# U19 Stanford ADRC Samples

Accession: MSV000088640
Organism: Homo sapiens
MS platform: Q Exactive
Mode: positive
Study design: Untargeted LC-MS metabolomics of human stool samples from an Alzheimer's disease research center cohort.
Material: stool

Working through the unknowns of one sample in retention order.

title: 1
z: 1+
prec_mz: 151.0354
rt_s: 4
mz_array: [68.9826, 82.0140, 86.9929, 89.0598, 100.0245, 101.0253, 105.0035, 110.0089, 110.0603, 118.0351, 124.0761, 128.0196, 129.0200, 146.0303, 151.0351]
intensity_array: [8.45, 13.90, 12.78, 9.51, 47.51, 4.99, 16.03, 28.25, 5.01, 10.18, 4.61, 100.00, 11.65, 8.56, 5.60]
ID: Likely magnesium adduct ion: MgC5H7N2O2+. (p = 0.79)

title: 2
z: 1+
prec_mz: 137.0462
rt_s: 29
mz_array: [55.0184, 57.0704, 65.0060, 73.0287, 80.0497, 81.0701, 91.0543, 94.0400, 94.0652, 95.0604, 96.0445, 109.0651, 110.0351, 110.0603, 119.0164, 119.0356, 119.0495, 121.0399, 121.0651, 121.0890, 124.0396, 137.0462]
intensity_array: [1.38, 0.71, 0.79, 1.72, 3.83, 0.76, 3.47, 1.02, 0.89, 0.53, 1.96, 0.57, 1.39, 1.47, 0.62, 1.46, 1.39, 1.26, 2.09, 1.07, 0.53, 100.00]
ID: Ion C5H5N4O+, likely [M+H]+ of C5H4N4O; structure open.

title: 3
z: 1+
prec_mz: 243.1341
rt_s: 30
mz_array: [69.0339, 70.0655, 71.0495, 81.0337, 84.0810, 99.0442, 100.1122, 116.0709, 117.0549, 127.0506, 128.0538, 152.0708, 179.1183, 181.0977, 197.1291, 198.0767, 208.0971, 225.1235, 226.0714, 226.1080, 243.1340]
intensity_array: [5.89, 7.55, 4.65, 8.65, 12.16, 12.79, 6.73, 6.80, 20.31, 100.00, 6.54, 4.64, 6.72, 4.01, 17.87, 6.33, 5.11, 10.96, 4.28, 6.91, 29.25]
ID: Ion C11H19N2O4+, likely [M+H]+ of C11H18N2O4; structure open. (p = 0.73).
Chance of each structure for C11H18N2O4 [M+H]+: CC1=CN(C2CC(O)C(CO)O2)C(=O)NC1C 11%; other 89%
Annotated peaks: 69.0339 C4H5O+; 70.0655 C4H8N+; 71.0495 C4H7O+; 81.0337 C5H5O+; 84.0810 C5H10N+; 99.0442 C5H7O2+; 100.1122 C6H14N+; 116.0709 C5H10NO2+; 117.0549 C5H9O3+; 127.0506 C5H7N2O2+; 152.0708 C8H10NO2+ (C3H9NO2 lost); 179.1183 C10H15N2O+ (CH2O2 + H2O lost); 181.0977 C9H13N2O2+ (C2H6O2 lost); 197.1291 C10H17N2O2+ (CH2O2 lost); 198.0767 C9H12NO4+ (C2H7N lost); 208.0971 C11H14NO3+ (H2O + NH3 lost); 225.1235 C11H17N2O3+ (H2O lost); 226.1080 C11H16NO4+ (NH3 lost); 243.1340 C11H19N2O4+ precursor

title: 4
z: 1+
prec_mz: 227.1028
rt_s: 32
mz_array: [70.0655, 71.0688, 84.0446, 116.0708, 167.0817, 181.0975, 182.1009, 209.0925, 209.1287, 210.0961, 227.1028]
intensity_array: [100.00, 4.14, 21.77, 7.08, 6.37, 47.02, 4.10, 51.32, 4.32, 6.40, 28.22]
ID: [M+H]+ of C10H14N2O4; probably Cyclo(Pro-Glu), O=C(O)CCC1NC(=O)C2CCCN2C1=O or a near isomer. (p = 0.74).
Chance of each structure for C10H14N2O4 [M+H]+: Cyclo(Pro-Glu), O=C(O)CCC1NC(=O)C2CCCN2C1=O 74%; other 26%
Annotated peaks: 70.0655 C4H8N+; 84.0446 C4H6NO+; 116.0708 C5H10NO2+; 167.0817 C8H11N2O2+ (C2H4O2 lost); 181.0975 C9H13N2O2+ (CH2O2 lost); 209.0925 C10H13N2O3+ (H2O lost); 227.1028 C10H15N2O4+ precursor

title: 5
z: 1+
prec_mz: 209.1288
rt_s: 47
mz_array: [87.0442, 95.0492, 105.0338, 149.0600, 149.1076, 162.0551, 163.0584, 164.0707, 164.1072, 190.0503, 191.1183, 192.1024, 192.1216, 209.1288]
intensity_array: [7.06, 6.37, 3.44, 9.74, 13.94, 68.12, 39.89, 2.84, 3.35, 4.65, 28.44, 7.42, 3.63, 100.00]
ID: Ion formula probably C11H17N2O2+.

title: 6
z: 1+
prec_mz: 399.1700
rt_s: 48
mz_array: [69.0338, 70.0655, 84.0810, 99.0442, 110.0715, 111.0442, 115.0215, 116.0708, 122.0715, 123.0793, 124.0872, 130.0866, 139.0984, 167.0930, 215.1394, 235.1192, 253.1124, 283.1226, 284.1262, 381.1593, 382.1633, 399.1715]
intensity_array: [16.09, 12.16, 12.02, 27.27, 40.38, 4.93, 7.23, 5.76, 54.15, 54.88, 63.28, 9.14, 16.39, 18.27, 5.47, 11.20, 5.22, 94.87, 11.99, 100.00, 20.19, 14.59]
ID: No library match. Tentative formulas, best first: C17H27N4O5S+ (92% of fragment height). Losses from the precursor: H2O to 381.1593. By mass alone: 167.0930 C7H11N4O+, 139.0984 C6H11N4+, 130.0866 C6H12NO2+, 124.0872 C6H10N3+, 122.0715 C6H8N3+, 116.0708 C5H10NO2+, 110.0715 C5H8N3+, 99.0442 C5H7O2+, 84.0810 C5H10N+, 70.0655 C4H8N+, 69.0338 C4H5O+.

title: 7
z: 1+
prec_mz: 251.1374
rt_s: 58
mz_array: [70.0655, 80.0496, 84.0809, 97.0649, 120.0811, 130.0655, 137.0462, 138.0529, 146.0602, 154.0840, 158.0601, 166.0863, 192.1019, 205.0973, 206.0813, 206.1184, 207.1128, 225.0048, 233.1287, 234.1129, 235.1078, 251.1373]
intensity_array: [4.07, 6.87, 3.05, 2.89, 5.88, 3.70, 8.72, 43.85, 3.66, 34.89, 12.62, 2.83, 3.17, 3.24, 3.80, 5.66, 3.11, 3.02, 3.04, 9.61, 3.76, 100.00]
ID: Ion C11H20N2NaO3+, likely [M+Na]+ of C11H20N2O3; structure open. A better scan would help confirm this. (p = 0.84).
Chance of each structure for C11H20N2O3 [M+Na]+: H-Ile-Pro-OH, CCC(C)C(N)C(=O)N1CCCC1C(=O)O 10%; Leucylproline, CC(C)CC(N)C(=O)N1CCCC1C(=O)O 9%; other 81%
Annotated peaks: 70.0655 C4H8N+; 80.0496 C5H6N+; 84.0809 C5H10N+; 97.0649 C6H9O+; 120.0811 C8H10N+; 130.0655 C9H8N+; 138.0529 C5H9NNaO2+; 146.0602 C9H8NO+; 154.0840 C6H13NNaO2+ (C5H7NO lost); 166.0863 C9H12NO2+ (C2H8NNaO lost); 192.1019 C11H14NO2+ (H6NNaO lost); 251.1373 C11H20N2NaO3+ precursor

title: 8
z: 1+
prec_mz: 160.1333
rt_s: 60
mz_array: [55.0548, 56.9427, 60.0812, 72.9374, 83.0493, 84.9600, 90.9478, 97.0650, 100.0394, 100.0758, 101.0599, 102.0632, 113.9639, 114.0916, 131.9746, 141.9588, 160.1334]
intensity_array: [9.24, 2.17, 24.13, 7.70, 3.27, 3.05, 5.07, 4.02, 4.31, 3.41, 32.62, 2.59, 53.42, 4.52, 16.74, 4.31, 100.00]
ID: Ion formula probably C8H18NO2+.

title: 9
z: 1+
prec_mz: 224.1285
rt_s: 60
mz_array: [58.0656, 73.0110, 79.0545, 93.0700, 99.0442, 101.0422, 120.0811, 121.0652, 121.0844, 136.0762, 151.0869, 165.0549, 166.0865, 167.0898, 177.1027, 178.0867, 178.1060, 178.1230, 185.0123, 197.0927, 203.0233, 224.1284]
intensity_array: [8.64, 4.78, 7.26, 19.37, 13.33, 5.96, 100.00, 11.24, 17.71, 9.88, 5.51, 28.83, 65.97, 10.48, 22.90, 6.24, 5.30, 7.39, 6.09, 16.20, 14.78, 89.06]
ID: Ion formula C12H18NO3+; adduct and structure open. A better scan would help confirm this. (p = 0.96).
Annotated peaks: 58.0656 C3H8N+; 79.0545 C6H7+; 93.0700 C7H9+; 99.0442 C5H7O2+; 120.0811 C8H10N+; 121.0652 C8H9O+; 136.0762 C8H10NO+ (C4H8O2 lost); 165.0549 C9H9O3+ (C3H9N lost); 166.0865 C9H12NO2+ (C3H6O lost); 178.0867 C10H12NO2+ (C2H6O lost); 178.1230 C11H16NO+ (CH2O2 lost); 224.1284 C12H18NO3+ precursor

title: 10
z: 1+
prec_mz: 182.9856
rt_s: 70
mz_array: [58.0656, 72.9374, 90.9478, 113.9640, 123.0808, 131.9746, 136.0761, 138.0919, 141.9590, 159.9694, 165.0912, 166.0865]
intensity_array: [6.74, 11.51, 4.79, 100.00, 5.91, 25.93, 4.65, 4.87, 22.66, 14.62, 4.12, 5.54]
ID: Likely inorganic or metal-containing ion. (p = 0.80)

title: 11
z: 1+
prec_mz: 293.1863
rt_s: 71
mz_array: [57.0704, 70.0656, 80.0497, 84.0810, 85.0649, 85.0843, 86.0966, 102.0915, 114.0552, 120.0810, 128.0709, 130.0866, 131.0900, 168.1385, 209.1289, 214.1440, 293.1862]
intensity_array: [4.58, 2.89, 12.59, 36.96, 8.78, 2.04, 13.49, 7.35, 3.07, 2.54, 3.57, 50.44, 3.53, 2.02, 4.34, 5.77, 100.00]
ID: Ion formula probably C16H25N2O3+. Likely class: Carboxylic acids and derivatives. (p = 0.81).
Annotated peaks: 57.0704 C4H9+; 70.0656 C4H8N+; 80.0497 C5H6N+; 84.0810 C5H10N+; 85.0649 C5H9O+; 86.0966 C5H12N+; 102.0915 C5H12NO+; 114.0552 C5H8NO2+; 120.0810 C8H10N+; 128.0709 C6H10NO2+; 130.0866 C6H12NO2+; 168.1385 C10H18NO+; 209.1289 C11H17N2O2+ (C5H8O lost); 214.1440 C11H20NO3+ (C5H5N lost); 293.1862 C16H25N2O3+ precursor

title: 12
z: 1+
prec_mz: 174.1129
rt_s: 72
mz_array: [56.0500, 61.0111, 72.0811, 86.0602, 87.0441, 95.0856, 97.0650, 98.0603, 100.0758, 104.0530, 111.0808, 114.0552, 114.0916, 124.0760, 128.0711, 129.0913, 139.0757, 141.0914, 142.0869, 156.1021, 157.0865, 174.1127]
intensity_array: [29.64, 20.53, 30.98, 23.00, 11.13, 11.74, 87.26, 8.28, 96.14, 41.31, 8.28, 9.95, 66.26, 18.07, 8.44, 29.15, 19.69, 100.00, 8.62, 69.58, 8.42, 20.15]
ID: Ion formula C8H16NO3+; adduct and structure open. (p = 0.94).
Annotated peaks: 56.0500 C3H6N+; 72.0811 C4H10N+; 86.0602 C4H8NO+ (C4H8O2 lost); 87.0441 C4H7O2+ (C4H9NO lost); 95.0856 C7H11+ (CH5NO3 lost); 97.0650 C6H9O+ (C2H7NO2 lost); 98.0603 C5H8NO+ (C3H8O2 lost); 100.0758 C5H10NO+ (C3H6O2 lost); 111.0808 C7H11O+ (CH5NO2 lost); 114.0552 C5H8NO2+ (C3H8O lost); 114.0916 C6H12NO+ (C2H4O2 lost); 124.0760 C7H10NO+ (CH6O2 lost); 128.0711 C6H10NO2+ (C2H6O lost); 129.0913 C7H13O2+ (CH3NO lost); 139.0757 C8H11O2+ (H2O + NH3 lost); 142.0869 C7H12NO2+ (CH4O lost); 156.1021 C8H14NO2+ (H2O lost); 157.0865 C8H13O3+ (NH3 lost); 174.1127 C8H16NO3+ precursor

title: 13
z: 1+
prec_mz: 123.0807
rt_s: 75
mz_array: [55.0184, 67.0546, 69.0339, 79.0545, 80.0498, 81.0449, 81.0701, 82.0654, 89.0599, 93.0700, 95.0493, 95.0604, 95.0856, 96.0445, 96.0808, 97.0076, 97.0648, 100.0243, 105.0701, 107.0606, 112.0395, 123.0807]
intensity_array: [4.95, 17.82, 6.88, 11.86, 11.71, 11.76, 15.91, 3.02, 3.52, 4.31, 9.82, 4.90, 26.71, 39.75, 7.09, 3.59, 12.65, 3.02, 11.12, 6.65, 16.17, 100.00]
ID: Ion formula C8H11O+; adduct and structure open. (p = 0.99).
Annotated peaks: 55.0184 C3H3O+ (C5H8 lost); 67.0546 C5H7+ (C3H4O lost); 69.0339 C4H5O+ (C4H6 lost); 79.0545 C6H7+ (C2H4O lost); 81.0701 C6H9+ (C2H2O lost); 93.0700 C7H9+ (CH2O lost); 95.0493 C6H7O+ (C2H4 lost); 95.0856 C7H11+ (CO lost); 97.0648 C6H9O+ (C2H2 lost); 105.0701 C8H9+ (H2O lost); 123.0807 C8H11O+ precursor

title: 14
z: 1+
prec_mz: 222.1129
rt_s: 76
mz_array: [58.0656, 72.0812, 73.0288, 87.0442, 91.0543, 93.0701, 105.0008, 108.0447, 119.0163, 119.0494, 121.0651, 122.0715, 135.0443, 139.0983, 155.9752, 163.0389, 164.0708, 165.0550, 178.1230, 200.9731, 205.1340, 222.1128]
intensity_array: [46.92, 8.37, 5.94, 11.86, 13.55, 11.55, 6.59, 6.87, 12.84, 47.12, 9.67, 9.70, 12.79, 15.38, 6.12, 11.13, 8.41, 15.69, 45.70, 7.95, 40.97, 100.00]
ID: Ion C12H16NO3+, likely [M+H]+ of C12H15NO3; structure open. (p = 0.81).
Annotated peaks: 58.0656 C3H8N+; 72.0812 C4H10N+; 73.0288 C3H5O2+; 87.0442 C4H7O2+; 91.0543 C7H7+; 93.0701 C7H9+; 108.0447 C6H6NO+; 119.0494 C8H7O+; 121.0651 C8H9O+; 135.0443 C8H7O2+ (C4H9NO lost); 163.0389 C9H7O3+ (C3H9N lost); 164.0708 C9H10NO2+ (C3H6O lost); 165.0550 C9H9O3+ (C3H7N lost); 178.1230 C11H16NO+ (CO2 lost); 222.1128 C12H16NO3+ precursor

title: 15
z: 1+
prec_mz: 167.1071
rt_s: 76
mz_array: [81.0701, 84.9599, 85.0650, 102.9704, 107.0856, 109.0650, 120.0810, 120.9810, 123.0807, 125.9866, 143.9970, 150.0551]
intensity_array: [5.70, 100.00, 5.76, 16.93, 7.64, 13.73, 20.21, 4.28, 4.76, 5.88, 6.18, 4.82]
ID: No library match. Formula: undetermined. By mass alone: 120.0810 C8H10N+, 109.0650 C7H9O+, 107.0856 C8H11+, 85.0650 C5H9O+, 81.0701 C6H9+.
